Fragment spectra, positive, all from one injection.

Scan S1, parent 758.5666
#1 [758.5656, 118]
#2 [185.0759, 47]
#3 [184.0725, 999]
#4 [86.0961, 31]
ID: A weak lead: PC 34:2, C42H80NO8P, [M+H]+. Confidence 0.54. RT 19.8 min.

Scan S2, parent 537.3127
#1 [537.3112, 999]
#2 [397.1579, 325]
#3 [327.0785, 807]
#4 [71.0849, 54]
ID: Ion C33H46O4P+, likely [M+H]+ of C33H45O4P; structure open. Class: Organic phosphoric acids and derivatives. Confidence 0.74. RT 19.9 min.
Candidates for C33H45O4P [M+H]+, with the chance of each: tris[4-(2-methylbutan-2-yl)phenyl] phosphate, CCC(C)(C)c1ccc(OP(=O)(Oc2ccc(C(C)(C)CC)cc2)Oc2ccc(C(C)(C)CC)cc2)cc1, p=0.28; tris[2-(2-methylbutan-2-yl)phenyl] phosphate, CCC(C)(C)c1ccccc1OP(=O)(Oc1ccccc1C(C)(C)CC)Oc1ccccc1C(C)(C)CC, p=0.09; tris(4-pentan-3-ylphenyl) phosphate, CCC(CC)c1ccc(OP(=O)(Oc2ccc(C(CC)CC)cc2)Oc2ccc(C(CC)CC)cc2)cc1, p=0.04; none of these, p=0.59
Annotated peaks: m/z 71.0849 C5H11+; m/z 327.0785 C18H16O4P+; m/z 537.3112 C33H46O4P+ precursor

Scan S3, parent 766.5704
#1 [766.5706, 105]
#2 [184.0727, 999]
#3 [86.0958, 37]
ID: The ion is C44H81NO7P+. Class: Glycerophospholipids. Confidence 0.96. RT 20.7 min.

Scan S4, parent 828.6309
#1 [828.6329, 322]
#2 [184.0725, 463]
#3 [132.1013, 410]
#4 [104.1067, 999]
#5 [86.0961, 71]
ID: Fragments with one fitting formula: 104.1067 C5H14NO+, 86.0961 C5H12N+. RT 23.5 min.

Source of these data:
Organism: Orbicella faveolata
Mass spectrometer: impact II
Preparation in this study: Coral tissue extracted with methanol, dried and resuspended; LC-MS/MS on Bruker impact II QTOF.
Sample metadata: material: coral tissue extract; time: Fall
Title: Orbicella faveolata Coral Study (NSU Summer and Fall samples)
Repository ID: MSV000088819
